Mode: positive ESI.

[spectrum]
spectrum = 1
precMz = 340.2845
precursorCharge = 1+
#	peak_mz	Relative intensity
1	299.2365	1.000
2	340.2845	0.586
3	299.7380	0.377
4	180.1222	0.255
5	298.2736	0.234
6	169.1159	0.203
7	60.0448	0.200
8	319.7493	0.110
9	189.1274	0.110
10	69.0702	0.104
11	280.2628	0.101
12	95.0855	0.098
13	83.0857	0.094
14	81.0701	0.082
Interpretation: Tentative composition C20H38NO3+. Some main peaks are unassigned, so the spectrum may be mixed. RT = 7.3 min

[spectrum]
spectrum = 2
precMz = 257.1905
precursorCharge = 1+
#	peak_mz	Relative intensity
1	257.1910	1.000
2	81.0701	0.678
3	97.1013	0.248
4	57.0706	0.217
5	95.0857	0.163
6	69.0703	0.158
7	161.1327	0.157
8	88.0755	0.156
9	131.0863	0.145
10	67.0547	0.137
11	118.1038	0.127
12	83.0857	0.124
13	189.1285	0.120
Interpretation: Tentative composition C18H25O+. RT = 7.4 min.
Peak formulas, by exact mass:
  257.1910 C18H25O+ (precursor)
  161.1327 C12H17+ loss of C6H8O
  131.0863 C10H11+ loss of C8H14O
  97.1013 C7H13+ loss of C11H12O
  95.0857 C7H11+ loss of C11H14O
  83.0857 C6H11+ loss of C12H14O
  81.0701 C6H9+ loss of C12H16O
  69.0703 C5H9+ loss of C13H16O
  67.0547 C5H7+ loss of C13H18O
  57.0706 C4H9+

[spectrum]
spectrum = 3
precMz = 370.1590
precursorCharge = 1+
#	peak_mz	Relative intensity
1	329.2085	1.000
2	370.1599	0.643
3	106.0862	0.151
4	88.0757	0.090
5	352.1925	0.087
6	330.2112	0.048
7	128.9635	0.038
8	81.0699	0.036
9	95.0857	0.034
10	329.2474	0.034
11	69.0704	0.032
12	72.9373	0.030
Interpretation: Low-mass fragments fit 106.0862 C4H12NO2+, 88.0757 C4H10NO+. No formula scored well. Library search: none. RT = 7.3 min

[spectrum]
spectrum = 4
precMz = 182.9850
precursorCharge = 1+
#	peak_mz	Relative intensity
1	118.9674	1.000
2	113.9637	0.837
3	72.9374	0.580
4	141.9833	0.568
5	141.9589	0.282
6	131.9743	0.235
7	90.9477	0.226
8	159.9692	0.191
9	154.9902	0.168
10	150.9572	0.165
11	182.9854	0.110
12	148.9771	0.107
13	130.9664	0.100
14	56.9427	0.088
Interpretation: Reads as inorganic or metal-containing ion. RT = 7.4 min

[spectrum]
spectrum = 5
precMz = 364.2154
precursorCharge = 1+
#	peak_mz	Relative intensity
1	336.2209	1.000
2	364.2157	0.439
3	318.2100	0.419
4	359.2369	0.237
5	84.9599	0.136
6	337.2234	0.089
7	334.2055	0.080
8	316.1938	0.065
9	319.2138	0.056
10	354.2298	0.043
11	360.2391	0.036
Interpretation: Mass differences fit CO to 336.2209, CH2O2 to 318.2100. Candidate ion formulas, none certain: C17H34NO5S+ (54% of fragment height). Top candidate: [M+H]+ of C17H33NO5S. Under C17H34NO5S+: assigned ions: 336.2209 C16H34NO4S+, 334.2055 C16H32NO4S+, 318.2100 C16H32NO3S+, 316.1938 C16H30NO3S+. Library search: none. RT = 7.3 min

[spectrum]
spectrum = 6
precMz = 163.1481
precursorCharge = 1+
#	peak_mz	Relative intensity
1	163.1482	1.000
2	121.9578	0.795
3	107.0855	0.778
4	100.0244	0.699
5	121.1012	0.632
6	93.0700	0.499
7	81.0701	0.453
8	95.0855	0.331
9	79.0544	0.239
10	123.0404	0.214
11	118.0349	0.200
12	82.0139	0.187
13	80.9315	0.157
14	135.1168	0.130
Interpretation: Ion formula C12H19+; adduct and structure open. RT = 7.3 min.
Peak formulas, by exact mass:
  163.1482 C12H19+ (precursor)
  135.1168 C10H15+ loss of C2H4
  121.1012 C9H13+ loss of C3H6
  107.0855 C8H11+ loss of C4H8
  95.0855 C7H11+ loss of C5H8
  93.0700 C7H9+ loss of C5H10
  81.0701 C6H9+ loss of C6H10
  79.0544 C6H7+ loss of C6H12

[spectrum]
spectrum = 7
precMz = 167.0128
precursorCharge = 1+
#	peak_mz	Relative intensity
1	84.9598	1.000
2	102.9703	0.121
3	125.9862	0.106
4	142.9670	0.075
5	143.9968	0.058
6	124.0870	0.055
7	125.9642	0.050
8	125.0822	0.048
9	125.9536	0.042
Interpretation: Reads as inorganic or metal-containing ion. RT = 7.3 min

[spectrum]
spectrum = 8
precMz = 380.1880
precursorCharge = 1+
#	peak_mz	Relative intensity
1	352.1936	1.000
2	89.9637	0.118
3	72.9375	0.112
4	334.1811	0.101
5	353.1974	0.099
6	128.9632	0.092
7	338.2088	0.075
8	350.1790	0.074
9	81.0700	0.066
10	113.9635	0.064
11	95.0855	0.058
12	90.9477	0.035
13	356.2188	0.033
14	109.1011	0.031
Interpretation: Mass differences fit CO to 352.1936. Low-mass fragments fit 95.0855 C7H11+, 81.0700 C6H9+. No formula scored well. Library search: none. RT = 7.3 min

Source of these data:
Source: Mus musculus
Acquired on: Q Exactive
Study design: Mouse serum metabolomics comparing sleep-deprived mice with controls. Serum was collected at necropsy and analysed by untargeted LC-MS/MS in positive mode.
This injection: health: healthy; method: C18 reverse phase, positive mode, Q Exactive; extract: methanol-water (4:1); treatment: control (no sleep deprivation); material: serum; strain: C57BL/6N
Data set: ONR Primary - plasma
Keywords: sleep, GNPS, plasma, metabolomics
Repository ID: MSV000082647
